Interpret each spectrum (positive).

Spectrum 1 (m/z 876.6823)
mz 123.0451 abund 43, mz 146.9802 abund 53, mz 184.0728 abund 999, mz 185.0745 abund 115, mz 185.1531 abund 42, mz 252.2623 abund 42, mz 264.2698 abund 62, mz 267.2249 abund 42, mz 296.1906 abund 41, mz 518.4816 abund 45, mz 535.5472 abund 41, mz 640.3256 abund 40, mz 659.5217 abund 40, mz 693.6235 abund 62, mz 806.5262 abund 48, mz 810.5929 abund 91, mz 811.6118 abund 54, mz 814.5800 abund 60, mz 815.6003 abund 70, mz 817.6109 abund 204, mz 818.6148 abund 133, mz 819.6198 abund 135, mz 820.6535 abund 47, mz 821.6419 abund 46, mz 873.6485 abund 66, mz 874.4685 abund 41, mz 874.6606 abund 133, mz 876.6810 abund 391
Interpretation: A weak lead: PC O-44:6, C52H94NO7P, [M+H]+. Retention time: 723 s.

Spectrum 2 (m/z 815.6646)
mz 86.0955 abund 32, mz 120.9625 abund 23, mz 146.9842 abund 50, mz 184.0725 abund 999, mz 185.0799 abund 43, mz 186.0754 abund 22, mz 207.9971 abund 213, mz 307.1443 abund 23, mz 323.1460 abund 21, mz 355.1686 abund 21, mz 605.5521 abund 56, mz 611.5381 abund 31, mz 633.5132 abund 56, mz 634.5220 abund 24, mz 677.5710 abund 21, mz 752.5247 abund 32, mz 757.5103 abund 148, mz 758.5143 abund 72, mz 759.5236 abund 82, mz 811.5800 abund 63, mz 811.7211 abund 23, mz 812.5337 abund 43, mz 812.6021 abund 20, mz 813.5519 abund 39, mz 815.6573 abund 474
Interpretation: Ion C46H92N2O7P+, likely [M+NH4]+ of C46H88NO7P; structure open. Likely class: Glycerophospholipids. Retention time: 733 s.

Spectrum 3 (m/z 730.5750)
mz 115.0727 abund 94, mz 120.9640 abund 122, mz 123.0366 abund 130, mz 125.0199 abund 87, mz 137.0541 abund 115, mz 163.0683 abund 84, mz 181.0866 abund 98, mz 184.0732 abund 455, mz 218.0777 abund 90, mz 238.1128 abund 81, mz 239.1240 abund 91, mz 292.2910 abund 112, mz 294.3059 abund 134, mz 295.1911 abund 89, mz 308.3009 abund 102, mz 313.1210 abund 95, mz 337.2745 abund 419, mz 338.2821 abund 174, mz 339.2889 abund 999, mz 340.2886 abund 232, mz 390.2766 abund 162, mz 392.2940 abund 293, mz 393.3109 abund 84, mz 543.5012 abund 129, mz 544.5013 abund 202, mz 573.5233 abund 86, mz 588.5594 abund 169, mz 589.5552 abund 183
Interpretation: Composition C41H81NO7P+; not identified further. Likely class: Glycerophospholipids. A better scan would help confirm this. Retention time: 733 s.

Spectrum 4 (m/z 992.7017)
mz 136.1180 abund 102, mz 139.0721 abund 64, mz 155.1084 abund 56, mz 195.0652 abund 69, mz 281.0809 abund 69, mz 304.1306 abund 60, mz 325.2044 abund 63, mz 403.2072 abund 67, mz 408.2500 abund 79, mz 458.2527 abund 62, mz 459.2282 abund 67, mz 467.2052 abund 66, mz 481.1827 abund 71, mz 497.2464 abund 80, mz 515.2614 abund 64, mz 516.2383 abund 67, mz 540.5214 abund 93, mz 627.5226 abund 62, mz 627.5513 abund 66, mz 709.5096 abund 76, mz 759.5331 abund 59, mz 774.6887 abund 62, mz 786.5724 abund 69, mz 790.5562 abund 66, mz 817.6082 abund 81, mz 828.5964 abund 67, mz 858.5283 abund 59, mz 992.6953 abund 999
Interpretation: Tentative composition C54H99NNaO13+. Another ion of the same compound would help confirm this. Retention time: 732 s.

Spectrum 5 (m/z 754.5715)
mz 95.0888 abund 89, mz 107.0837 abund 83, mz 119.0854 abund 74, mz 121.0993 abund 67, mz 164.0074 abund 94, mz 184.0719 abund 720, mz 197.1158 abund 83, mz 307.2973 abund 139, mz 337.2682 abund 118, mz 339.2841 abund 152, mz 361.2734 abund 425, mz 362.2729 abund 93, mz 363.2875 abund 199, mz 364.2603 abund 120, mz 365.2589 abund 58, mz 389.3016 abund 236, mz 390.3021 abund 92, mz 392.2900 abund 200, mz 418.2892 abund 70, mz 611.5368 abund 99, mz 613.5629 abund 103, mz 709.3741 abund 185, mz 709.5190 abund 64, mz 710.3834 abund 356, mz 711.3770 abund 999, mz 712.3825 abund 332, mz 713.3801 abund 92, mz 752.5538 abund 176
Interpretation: Tentative composition C43H81NO7P+. A better scan would help confirm this. Retention time: 696 s.

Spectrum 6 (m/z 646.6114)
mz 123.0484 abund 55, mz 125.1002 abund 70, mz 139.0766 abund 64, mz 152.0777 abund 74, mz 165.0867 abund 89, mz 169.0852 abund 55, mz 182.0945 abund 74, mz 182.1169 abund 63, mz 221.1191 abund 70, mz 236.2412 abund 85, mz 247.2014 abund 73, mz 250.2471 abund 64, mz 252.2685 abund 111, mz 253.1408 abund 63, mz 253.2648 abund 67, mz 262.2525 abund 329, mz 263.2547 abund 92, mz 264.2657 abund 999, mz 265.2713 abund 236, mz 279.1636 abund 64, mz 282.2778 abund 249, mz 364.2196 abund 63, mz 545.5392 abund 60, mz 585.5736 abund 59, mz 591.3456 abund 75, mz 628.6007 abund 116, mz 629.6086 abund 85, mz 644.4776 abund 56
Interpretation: Composition C42H80NO3+; not identified further. Some main peaks are unassigned, so the spectrum may be mixed. Retention time: 687 s.

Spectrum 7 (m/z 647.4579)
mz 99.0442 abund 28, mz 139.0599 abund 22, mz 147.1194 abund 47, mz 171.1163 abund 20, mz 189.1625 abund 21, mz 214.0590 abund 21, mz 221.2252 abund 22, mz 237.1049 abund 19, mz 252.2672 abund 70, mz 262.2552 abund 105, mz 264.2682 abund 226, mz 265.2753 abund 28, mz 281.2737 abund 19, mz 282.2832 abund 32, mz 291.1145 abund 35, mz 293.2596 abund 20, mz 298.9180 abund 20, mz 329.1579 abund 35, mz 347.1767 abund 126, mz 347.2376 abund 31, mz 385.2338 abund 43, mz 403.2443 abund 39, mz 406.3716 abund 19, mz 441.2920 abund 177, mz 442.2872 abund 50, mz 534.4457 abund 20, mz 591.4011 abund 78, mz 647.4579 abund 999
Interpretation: Composition C42H64O3P+; not identified further. A better scan would help confirm this. Retention time: 700 s.

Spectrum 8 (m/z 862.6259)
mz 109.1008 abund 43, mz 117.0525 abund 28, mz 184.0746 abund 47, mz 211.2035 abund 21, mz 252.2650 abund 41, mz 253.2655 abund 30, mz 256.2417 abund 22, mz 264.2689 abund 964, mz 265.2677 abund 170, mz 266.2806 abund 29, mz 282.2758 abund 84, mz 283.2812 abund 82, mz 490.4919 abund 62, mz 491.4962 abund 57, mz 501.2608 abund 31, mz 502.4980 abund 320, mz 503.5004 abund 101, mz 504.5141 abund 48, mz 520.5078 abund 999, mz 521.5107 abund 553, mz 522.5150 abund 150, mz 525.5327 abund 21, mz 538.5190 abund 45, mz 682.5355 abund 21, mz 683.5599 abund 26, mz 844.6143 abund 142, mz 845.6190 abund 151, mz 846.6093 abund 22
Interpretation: A weak lead: Hex2Cer 34:1;O2, C46H87NO13, [M+H]+. Retention time: 714 s.

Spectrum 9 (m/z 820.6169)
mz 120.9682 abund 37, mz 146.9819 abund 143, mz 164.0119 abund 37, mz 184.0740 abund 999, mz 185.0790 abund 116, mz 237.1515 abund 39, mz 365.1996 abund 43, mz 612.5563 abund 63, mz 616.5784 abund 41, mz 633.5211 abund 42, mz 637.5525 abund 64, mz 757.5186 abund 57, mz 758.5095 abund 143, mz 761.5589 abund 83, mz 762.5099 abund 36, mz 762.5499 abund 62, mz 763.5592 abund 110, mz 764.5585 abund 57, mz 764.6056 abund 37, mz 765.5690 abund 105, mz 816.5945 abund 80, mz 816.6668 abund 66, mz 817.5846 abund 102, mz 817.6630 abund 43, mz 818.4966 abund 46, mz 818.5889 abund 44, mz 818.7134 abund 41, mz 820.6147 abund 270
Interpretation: Composition C48H87NO7P+; not identified further. A better scan would help confirm this. Retention time: 726 s.

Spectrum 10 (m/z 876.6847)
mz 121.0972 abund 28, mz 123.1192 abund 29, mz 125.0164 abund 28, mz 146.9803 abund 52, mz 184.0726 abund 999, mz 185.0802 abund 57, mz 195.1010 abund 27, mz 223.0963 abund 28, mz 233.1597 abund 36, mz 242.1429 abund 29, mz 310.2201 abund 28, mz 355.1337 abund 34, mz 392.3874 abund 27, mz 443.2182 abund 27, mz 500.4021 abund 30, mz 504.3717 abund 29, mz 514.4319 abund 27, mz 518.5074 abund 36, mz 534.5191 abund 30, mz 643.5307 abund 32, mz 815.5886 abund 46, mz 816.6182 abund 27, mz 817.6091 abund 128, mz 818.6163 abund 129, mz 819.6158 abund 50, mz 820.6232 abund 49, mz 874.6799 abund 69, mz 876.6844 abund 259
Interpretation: A weak lead: PC O-44:6, C52H94NO7P, [M+H]+. A better scan would help confirm this. Retention time: 719 s.

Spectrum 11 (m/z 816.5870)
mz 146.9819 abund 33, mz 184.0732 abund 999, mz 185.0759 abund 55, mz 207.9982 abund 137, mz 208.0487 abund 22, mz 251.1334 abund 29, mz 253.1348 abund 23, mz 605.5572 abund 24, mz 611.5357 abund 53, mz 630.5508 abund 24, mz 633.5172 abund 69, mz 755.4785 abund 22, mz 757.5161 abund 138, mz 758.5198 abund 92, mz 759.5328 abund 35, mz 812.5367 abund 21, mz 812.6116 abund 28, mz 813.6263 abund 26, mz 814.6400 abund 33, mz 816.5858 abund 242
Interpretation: Tentative composition C48H83NO7P+. Retention time: 719 s.

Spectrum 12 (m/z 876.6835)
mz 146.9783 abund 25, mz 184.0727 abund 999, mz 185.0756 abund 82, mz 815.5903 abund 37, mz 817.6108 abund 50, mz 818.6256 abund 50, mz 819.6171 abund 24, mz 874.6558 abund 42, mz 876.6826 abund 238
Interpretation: Ion C52H95NO7P+, likely [M+H]+ of C52H94NO7P; structure open. A better scan would help confirm this. Retention time: 678 s.

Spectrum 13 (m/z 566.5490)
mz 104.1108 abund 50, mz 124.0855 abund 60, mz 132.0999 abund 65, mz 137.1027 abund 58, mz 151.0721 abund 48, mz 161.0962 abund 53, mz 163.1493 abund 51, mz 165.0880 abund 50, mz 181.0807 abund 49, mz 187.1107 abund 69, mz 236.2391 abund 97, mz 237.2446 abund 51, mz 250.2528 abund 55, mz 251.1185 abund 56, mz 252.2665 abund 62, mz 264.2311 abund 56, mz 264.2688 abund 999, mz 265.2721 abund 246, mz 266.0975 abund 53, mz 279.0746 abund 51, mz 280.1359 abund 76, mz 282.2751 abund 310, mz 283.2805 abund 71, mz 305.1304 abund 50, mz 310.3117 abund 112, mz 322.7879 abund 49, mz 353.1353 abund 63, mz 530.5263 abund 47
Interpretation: Likely the lipid Cer 36:1;O2 (C36H71NO3, [M+H]+). Retention time: 686 s.

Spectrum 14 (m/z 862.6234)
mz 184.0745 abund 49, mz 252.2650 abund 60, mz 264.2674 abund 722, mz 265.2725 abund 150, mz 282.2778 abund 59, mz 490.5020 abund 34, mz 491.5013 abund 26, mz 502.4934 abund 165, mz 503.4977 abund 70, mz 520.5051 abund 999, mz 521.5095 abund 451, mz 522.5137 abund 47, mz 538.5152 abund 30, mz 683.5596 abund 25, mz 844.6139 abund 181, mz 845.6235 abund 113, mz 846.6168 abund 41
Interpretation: A weak lead: Hex2Cer 34:1;O2, C46H87NO13, [M+H]+. Retention time: 671 s.

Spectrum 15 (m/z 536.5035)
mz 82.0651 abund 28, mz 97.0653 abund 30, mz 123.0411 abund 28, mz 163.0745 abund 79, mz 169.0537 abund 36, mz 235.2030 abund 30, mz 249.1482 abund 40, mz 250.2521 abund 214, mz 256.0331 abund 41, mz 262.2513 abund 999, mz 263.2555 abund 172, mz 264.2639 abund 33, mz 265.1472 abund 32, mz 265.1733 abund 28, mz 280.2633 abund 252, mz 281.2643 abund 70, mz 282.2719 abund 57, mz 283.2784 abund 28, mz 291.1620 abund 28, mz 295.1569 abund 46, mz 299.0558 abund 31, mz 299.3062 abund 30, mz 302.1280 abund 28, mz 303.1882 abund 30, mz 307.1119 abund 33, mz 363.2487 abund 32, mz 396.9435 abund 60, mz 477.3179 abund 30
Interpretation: A weak lead: Cer 34:2;O2, C34H65NO3, [M+H]+. Retention time: 693 s.

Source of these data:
Organism: Homo sapiens
Mass spectrometer: maXis
Run details: clinical group: cystic fibrosis; extract: ethyl acetate and methanol; method: Bruker maXis Impact II, C18 reversed-phase LC-MS/MS; material: sputum
Dataset: Longitudinal CF Sputum Samples
